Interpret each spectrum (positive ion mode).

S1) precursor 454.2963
1. 282.278: 11 [C18H36NO+ (C3H9O6P lost)]
2. 288.882: 8
3. 313.275: 100 [C19H37O3+ (C2H8NO4P lost)]
4. 314.283: 13
5. 315.253: 7 [C18H35O4+ (C3H10NO3P lost)]
6. 393.236: 16
7. 436.288: 25
8. 437.250: 7
9. 437.288: 13
10. 454.293: 93 [C21H45NO7P+ precursor]
Call: A weak lead: LPE 16:0, C21H44NO7P, [M+H]+. RT = 7.2 min

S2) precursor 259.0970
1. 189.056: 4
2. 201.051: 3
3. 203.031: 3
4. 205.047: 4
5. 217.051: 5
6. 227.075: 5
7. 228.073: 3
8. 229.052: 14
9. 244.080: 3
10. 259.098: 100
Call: Composition C15H15O4+; not identified further. RT = 7.7 min

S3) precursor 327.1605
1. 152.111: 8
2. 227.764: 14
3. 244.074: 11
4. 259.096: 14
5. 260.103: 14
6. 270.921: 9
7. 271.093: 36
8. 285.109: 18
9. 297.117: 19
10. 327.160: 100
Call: Composition C20H23O4+; not identified further. This scan alone may not settle the call. RT = 7.3 min

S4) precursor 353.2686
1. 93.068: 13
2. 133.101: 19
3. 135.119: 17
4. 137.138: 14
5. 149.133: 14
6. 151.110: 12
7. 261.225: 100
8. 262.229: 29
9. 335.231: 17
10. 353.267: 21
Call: Ion C21H37O4+, likely [M+H]+ of C21H36O4; structure open. Much of the strong signal is not assigned to this ion. RT = 7.0 min

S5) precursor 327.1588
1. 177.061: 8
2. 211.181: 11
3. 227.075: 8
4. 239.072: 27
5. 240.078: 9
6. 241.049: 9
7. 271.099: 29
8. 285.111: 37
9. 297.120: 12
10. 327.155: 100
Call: Losses from the precursor: C3H6 to 285.111. Ranked ion formulas (unconfirmed): C20H23O4+ (score 0.76, explains 41%). If C20H23O4+: assigned ions: 285.111 C17H17O4+, 271.099 C16H15O4+, 241.049 C14H9O4+, 239.072 C15H11O3+. RT = 7.3 min

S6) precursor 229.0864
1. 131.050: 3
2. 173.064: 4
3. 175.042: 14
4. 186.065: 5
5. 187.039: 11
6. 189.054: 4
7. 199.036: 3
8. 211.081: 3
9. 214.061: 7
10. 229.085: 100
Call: Composition C14H13O3+; not identified further. This scan alone may not settle the call. RT = 7.4 min

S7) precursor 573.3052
1. 123.110: 13
2. 155.011: 23 [C3H8O5P+]
3. 313.274: 100 [C19H37O3+]
4. 314.273: 44
5. 315.278: 13
6. 357.788: 13
7. 420.744: 12
8. 478.270: 15
9. 537.271: 19
10. 555.291: 22 [C25H48O11P+ (H2O lost)]
Call: Likely the lipid LPI 16:0 (C25H49O12P, [M+H]+). RT = 7.1 min

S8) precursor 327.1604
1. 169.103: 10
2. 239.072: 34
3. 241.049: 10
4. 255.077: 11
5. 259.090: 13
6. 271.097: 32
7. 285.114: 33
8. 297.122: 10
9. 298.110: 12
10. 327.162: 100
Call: Ion formula probably C20H23O4+. RT = 7.2 min

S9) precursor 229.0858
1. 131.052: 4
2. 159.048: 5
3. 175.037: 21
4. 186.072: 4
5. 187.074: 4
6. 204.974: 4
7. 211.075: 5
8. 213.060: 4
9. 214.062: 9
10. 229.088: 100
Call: Composition C14H13O3+; not identified further. This scan alone may not settle the call. RT = 7.6 min

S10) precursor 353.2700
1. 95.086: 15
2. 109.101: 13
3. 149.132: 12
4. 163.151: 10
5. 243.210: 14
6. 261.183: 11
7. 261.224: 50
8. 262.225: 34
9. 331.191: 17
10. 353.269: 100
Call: Composition C21H37O4+; not identified further. RT = 7.0 min

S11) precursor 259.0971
1. 189.055: 3 [C11H9O3+ (C4H6O lost)]
2. 201.056: 3 [C12H9O3+ (C3H6O lost)]
3. 205.052: 7
4. 217.050: 5 [C12H9O4+ (C3H6 lost)]
5. 227.073: 2
6. 229.049: 16 [C13H9O4+ (C2H6 lost)]
7. 230.054: 2
8. 231.102: 3 [C14H15O3+ (CO lost)]
9. 244.073: 4
10. 259.097: 100 [C15H15O4+ precursor]
Call: Ion C15H15O4+, likely [M+H]+ of C15H14O4; structure open. RT = 6.6 min

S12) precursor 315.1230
1. 106.037: 7
2. 149.060: 100 [C9H9O2+ (C9H10O3 lost)]
3. 175.041: 10
4. 205.953: 12
5. 228.079: 8
6. 237.114: 7
7. 238.932: 6
8. 257.083: 8 [C15H13O4+ (C3H6O lost)]
9. 259.087: 16
10. 285.146: 8
Call: Ion formula probably C18H19O5+. RT = 7.0 min

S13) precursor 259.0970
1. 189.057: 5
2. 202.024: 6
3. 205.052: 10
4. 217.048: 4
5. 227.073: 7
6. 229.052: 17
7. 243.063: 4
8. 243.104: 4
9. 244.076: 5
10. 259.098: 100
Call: Composition C15H15O4+; not identified further. This scan alone may not settle the call. RT = 7.1 min

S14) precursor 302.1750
1. 123.117: 11 [C9H15+ (C9H9NO3 lost)]
2. 178.051: 100 [C9H8NO3+ (C9H16 lost)]
3. 187.083: 9
4. 229.086: 13 [C14H13O3+ (C4H11N lost)]
5. 246.110: 21
6. 255.887: 8
7. 259.076: 9
8. 273.901: 8
9. 296.939: 10
10. 302.173: 34 [C18H24NO3+ precursor]
Call: Ion C18H24NO3+, likely [M+H]+ of C18H23NO3; structure open. RT = 6.7 min

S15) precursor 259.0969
1. 189.056: 8 [C11H9O3+ (C4H6O lost)]
2. 193.055: 2
3. 203.033: 2 [C11H7O4+ (C4H8 lost)]
4. 205.055: 16
5. 217.048: 5 [C12H9O4+ (C3H6 lost)]
6. 217.087: 2 [C13H13O3+ (C2H2O lost)]
7. 227.069: 6 [C14H11O3+ (CH4O lost)]
8. 229.049: 17 [C13H9O4+ (C2H6 lost)]
9. 244.078: 4
10. 259.097: 100 [C15H15O4+ precursor]
Call: Ion C15H15O4+, likely [M+H]+ of C15H14O4; structure open. Likely class: Coumarins and derivatives. RT = 6.6 min

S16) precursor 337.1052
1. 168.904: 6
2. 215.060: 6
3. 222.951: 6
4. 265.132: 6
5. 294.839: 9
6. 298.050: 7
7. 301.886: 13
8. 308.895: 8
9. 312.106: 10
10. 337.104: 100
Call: Ion formula probably C18H18NaO5+. This scan alone may not settle the call. RT = 6.7 min

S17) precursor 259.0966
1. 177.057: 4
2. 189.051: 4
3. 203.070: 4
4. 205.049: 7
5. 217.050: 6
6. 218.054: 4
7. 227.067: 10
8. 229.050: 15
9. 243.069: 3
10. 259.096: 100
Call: Composition C15H15O4+; not identified further. RT = 7.3 min

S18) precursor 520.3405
1. 86.095: 2
2. 124.999: 5 [C2H6O4P+]
3. 184.074: 100 [C5H15NO4P+]
4. 185.077: 6
5. 263.238: 2
6. 337.275: 4 [C21H37O3+ (C5H14NO4P lost)]
7. 520.341: 52 [C26H51NO7P+ precursor]
Call: Likely the lipid LPC 18:2 (C26H50NO7P, [M+H]+). RT = 6.8 min

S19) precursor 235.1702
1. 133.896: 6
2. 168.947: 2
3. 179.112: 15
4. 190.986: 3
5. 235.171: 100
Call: Composition C15H23O2+; not identified further. This scan alone may not settle the call. RT = 7.1 min

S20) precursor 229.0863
1. 159.046: 5
2. 175.040: 15 [C10H7O3+ (C4H6 lost)]
3. 186.963: 3
4. 187.038: 11 [C11H7O3+ (C3H6 lost)]
5. 204.960: 2
6. 211.075: 3 [C14H11O2+ (H2O lost)]
7. 213.059: 4
8. 214.064: 7
9. 215.081: 3
10. 229.086: 100 [C14H13O3+ precursor]
Call: Ion C14H13O3+, likely [M+H]+ of C14H12O3; structure open. RT = 7.6 min.
Structure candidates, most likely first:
- Seselin, CC1(C)C=Cc2c(ccc3ccc(=O)oc23)O1 as [M+H]+, p=0.11
- Marmesin, CC(C)(O)C1Cc2cc3ccc(=O)oc3cc2O1 as [M+H-H2O]+, p=0.06
- 2,2-dimethylpyrano[2,3-b]chromen-5-one, CC1(C)C=Cc2c(oc3ccccc3c2=O)O1 as [M+H]+, p=0.05
- not listed, p=0.78

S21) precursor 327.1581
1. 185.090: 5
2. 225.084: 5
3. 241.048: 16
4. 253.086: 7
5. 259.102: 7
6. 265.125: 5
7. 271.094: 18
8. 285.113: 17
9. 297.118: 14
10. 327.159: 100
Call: Ion C20H23O4+, likely [M+H]+ of C20H22O4; structure open. RT = 6.7 min

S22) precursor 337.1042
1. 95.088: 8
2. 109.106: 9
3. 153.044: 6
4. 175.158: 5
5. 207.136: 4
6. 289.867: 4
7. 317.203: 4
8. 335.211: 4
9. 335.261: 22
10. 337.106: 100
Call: Composition C18H18NaO5+; not identified further. Another ion of the same compound would help confirm this. RT = 7.4 min

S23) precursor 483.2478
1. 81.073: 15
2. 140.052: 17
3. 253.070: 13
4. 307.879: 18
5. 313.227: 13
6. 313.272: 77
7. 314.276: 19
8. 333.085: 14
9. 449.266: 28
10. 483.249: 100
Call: Ion formula probably C23H41NaO7P+. Another ion of the same compound would help confirm this. RT = 7.5 min

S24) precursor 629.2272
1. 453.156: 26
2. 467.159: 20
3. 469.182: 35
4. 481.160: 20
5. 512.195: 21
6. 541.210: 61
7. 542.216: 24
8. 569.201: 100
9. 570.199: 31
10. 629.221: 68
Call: No annotation. RT = 7.2 min

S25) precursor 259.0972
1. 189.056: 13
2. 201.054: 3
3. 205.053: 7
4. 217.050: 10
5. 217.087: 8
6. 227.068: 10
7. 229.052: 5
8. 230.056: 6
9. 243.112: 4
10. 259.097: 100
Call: Ion C15H15O4+, likely [M+H]+ of C15H14O4; structure open. RT = 6.8 min

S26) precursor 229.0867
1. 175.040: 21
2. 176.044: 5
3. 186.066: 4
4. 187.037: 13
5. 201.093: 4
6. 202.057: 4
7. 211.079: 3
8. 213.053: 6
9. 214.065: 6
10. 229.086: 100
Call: Ion formula probably C14H13O3+. RT = 7.7 min

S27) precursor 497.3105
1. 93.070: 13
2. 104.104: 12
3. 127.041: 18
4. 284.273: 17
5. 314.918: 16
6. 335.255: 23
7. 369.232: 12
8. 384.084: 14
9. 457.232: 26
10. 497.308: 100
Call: Ion formula probably C27H45O8+. Much of the strong signal is not assigned to this ion. RT = 6.9 min

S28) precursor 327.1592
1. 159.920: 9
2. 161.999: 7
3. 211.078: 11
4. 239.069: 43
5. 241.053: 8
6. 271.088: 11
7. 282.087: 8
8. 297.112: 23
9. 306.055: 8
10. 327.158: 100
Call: Ion formula probably C20H23O4+. RT = 6.7 min

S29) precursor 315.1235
1. 105.031: 7
2. 149.059: 100 [C9H9O2+ (C9H10O3 lost)]
3. 163.042: 12
4. 190.019: 8
5. 251.942: 8
6. 270.874: 11
7. 308.907: 13
8. 313.026: 11
9. 313.136: 16
10. 313.159: 16
Call: Ion C18H19O5+, likely [M+H]+ of C18H18O5; structure open. This scan alone may not settle the call. RT = 6.5 min.
Structure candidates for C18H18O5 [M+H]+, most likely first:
- Diethylene glycol dibenzoate, O=C(OCCOCCOC(=O)c1ccccc1)c1ccccc1, p=0.27
- not listed, p=0.73

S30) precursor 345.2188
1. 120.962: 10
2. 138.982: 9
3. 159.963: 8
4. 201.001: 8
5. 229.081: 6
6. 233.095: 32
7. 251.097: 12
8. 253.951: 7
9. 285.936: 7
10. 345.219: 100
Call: Composition C16H35NaO4P+; not identified further. This scan alone may not settle the call. RT = 7.7 min

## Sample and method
Organism: Citrus sinensis
Instrument: maXis 4G
Preparation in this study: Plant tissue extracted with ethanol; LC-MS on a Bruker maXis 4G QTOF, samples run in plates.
This injection: health: Unclassified; genotype: rootstock: Swingle; hlb disease rating: 2.5; material: Budwood; strain: Valencia
Dataset: UCR citrus Valencia Citron 2D leaf mapping
MassIVE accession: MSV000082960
